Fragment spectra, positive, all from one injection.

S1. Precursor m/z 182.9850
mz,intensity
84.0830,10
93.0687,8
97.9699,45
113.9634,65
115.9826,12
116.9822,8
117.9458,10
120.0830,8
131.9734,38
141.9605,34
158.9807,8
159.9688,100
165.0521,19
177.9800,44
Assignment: Likely inorganic or metal-containing ion. Eluted at 0.9 min.

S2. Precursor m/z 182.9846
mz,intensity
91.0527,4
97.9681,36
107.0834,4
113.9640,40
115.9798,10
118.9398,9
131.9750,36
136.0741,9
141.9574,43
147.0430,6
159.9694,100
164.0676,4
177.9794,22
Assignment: Likely inorganic or metal-containing ion. Eluted at 0.9 min.

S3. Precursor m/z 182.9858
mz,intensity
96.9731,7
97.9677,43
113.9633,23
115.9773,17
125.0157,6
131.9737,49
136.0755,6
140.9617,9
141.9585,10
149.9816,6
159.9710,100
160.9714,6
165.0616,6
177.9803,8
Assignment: Likely inorganic or metal-containing ion. Eluted at 0.9 min.

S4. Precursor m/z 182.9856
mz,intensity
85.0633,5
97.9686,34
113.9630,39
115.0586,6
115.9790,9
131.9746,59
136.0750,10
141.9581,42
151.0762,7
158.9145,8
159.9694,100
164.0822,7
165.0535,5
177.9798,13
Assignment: Likely inorganic or metal-containing ion. Eluted at 1.0 min.

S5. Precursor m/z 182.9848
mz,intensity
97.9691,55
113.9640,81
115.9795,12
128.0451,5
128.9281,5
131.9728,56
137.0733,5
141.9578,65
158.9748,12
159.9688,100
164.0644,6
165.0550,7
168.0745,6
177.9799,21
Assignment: Likely inorganic or metal-containing ion. Eluted at 1.1 min.

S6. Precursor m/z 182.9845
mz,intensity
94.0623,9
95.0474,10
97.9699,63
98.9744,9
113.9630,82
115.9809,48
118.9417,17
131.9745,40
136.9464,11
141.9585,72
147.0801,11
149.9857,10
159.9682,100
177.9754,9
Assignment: Likely inorganic or metal-containing ion. Eluted at 1.1 min.

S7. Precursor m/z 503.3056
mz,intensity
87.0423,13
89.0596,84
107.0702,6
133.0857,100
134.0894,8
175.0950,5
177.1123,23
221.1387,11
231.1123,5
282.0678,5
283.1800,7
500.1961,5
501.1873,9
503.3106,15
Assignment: [M+H]+ of C22H46O12, probably undecaethylene glycol, OCCOCCOCCOCCOCCOCCOCCOCCOCCOCCOCCO. Likely class: Organooxygen compounds. This scan alone may not settle the call. Eluted at 1.1 min.
Structure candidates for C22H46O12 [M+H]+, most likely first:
- undecaethylene glycol, OCCOCCOCCOCCOCCOCCOCCOCCOCCOCCOCCO 78%
- none of these 22%

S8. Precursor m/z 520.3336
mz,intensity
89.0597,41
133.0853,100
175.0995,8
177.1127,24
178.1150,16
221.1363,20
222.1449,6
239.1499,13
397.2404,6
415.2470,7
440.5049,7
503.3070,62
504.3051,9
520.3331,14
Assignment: Neutral losses: NH3 to 503.3070. Peaks explained: 503.3070 C22H47O12+, 177.1127 C8H17O4+, 133.0853 C6H13O3+, 89.0597 C4H9O2+. [M+NH4]+ of C22H46O12, probably undecaethylene glycol, OCCOCCOCCOCCOCCOCCOCCOCCOCCOCCOCCO. Eluted at 1.1 min.
Structure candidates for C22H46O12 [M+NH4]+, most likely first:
- undecaethylene glycol, OCCOCCOCCOCCOCCOCCOCCOCCOCCOCCOCCO 83%
- none of these 17%

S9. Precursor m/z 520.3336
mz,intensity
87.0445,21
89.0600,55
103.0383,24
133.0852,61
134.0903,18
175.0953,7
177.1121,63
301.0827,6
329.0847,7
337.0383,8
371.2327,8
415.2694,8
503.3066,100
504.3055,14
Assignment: Neutral losses: NH3 to 503.3066. Assigned ions: 503.3066 C22H47O12+, 177.1121 C8H17O4+, 133.0852 C6H13O3+. [M+NH4]+ of C22H46O12, probably undecaethylene glycol, OCCOCCOCCOCCOCCOCCOCCOCCOCCOCCOCCO. Likely class: Organooxygen compounds. Eluted at 1.1 min.
Structure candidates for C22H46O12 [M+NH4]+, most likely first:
- undecaethylene glycol, OCCOCCOCCOCCOCCOCCOCCOCCOCCOCCOCCO 83%
- none of these 17%

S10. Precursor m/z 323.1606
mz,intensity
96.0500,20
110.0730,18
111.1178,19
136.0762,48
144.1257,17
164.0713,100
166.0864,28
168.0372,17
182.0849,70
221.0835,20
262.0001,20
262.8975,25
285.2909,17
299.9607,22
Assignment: Fragment formulas: 164.0713 C9H10NO2+, 136.0762 C8H10NO+. Ion formula probably C16H23N2O5+. Eluted at 1.2 min.

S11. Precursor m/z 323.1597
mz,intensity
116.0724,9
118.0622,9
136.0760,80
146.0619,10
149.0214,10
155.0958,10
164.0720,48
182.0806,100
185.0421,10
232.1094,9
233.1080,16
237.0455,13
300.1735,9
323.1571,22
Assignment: Fragment formulas: 233.1080 C16H13N2+, 182.0806 C9H12NO3+, 136.0760 C8H10NO+. Ion formula probably C16H23N2O5+. Eluted at 1.3 min.

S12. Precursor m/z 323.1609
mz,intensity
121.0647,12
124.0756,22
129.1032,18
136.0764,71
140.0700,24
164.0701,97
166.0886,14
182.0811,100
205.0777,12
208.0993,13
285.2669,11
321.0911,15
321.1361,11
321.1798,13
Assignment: Fragments: 182.0811 C9H12NO3+, 164.0701 C9H10NO2+, 136.0764 C8H10NO+. Likely formula C16H22N2O5 ([M+H]+, ion C16H23N2O5+). Eluted at 1.3 min.

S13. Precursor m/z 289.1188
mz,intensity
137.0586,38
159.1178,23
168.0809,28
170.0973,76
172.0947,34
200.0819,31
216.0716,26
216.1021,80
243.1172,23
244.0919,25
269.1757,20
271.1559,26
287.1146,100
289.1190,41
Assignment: No formula scored well. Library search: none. Eluted at 1.3 min.

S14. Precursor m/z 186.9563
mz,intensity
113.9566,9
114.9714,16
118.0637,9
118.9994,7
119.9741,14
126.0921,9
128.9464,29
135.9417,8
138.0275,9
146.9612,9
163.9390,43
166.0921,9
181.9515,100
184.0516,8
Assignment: Likely inorganic or metal-containing ion. Eluted at 1.3 min.

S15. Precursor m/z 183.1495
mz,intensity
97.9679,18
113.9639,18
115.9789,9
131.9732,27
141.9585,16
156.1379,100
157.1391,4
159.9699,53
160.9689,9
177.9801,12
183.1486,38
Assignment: Neutral losses: HCN to 156.1379. Likely formula C10H18N2O ([M+H]+, ion C10H19N2O+). Much of the strong signal is not assigned to this ion. Eluted at 1.3 min.

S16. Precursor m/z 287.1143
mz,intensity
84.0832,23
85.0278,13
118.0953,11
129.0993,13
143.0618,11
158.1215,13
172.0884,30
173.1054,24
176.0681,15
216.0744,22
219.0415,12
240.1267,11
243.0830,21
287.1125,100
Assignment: Ion formula probably C14H15N4O3+. Eluted at 1.4 min.

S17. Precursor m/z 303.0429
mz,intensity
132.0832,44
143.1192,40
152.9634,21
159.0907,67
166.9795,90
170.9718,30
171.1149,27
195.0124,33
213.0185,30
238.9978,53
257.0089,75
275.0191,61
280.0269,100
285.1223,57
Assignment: No formula scored well. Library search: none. Eluted at 1.4 min.

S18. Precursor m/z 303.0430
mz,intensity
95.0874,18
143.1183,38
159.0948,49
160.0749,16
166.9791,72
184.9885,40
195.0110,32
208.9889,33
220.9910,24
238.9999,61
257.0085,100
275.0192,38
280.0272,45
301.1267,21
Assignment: No formula scored well. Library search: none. Eluted at 1.5 min.

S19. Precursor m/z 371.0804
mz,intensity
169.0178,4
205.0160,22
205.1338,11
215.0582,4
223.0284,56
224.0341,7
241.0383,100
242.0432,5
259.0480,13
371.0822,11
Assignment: Likely metal adduct ion. Eluted at 1.5 min.

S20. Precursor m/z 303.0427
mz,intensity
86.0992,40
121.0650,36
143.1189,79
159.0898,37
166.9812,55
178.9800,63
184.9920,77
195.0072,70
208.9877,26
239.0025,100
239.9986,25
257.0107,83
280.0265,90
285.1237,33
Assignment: By mass alone: 121.0650 C8H9O+. No formula scored well. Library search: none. Eluted at 1.5 min.

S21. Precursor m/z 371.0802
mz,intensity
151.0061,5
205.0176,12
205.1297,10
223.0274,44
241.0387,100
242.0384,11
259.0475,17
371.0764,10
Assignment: Likely metal adduct ion. Eluted at 1.5 min.

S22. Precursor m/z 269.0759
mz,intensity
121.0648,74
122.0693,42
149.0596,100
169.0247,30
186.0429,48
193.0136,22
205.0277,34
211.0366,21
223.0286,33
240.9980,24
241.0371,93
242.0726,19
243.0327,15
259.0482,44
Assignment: No formula scored well. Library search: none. Eluted at 1.5 min.

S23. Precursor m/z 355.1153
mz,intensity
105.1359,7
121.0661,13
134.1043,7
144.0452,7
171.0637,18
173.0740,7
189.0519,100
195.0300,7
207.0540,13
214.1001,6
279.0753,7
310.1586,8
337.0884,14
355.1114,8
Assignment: Ion formula probably C18H20NaO6+. Eluted at 1.6 min.

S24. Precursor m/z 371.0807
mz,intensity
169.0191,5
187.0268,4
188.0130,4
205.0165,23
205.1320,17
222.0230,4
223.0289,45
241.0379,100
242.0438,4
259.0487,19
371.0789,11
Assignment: Likely metal adduct ion. Eluted at 1.6 min.

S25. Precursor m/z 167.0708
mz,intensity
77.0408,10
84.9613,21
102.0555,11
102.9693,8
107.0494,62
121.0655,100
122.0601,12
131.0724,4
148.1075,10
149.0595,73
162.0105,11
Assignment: Neutral losses: H2O to 149.0595, CH2O2 to 121.0655, C2H4O2 to 107.0494. By mass alone: 122.0601 C7H8NO+, 107.0494 C7H7O+. No formula scored well. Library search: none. Eluted at 1.6 min.

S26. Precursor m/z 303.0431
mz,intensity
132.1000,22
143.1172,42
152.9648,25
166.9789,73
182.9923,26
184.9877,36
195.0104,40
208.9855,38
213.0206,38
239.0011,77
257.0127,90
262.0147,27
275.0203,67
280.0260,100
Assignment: No formula scored well. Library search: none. Eluted at 1.6 min.

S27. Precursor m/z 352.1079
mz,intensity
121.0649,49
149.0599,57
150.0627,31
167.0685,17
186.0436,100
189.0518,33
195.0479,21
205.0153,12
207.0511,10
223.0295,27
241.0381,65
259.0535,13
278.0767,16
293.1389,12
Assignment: By mass alone: 121.0649 C8H9O+. No formula scored well. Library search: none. Eluted at 1.6 min.

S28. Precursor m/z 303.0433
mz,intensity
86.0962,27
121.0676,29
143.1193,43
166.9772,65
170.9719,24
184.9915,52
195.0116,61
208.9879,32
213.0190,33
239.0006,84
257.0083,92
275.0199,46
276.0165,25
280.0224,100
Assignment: By mass alone: 86.0962 C5H12N+. No formula scored well. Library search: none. Eluted at 1.6 min.

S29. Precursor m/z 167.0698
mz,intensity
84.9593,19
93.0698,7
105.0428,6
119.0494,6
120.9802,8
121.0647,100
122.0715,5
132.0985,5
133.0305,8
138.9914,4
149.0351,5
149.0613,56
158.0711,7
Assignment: Neutral losses: CH2O2 to 121.0647. Tentatively 3-(2-hydroxyphenyl)propanoate, O=C(O)CCc1ccccc1O or a related isomer (C9H10O3, [M+H]+). This scan alone may not settle the call. Eluted at 1.6 min.
Structure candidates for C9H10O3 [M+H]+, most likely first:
- 3-(2-hydroxyphenyl)propanoate, O=C(O)CCc1ccccc1O 43%
- 3-(4-hydroxyphenyl)propionic acid, O=C(O)CCc1ccc(O)cc1 14%
- 3-(3-Hydroxyphenyl)propionic acid, O=C(O)CCc1cccc(O)c1 9%
- none of these 34%

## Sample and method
Organism or sample type: Homo sapiens
Instrument: maXis
Method: RP C18 LC-MS/MS positive, maXis qTOF
Material: feces (swab extract)
Extract: 90% ethanol
Project: AMG 500 antibiotics 09222016
Keywords: Fecal, American Gut, antibiotic
MassIVE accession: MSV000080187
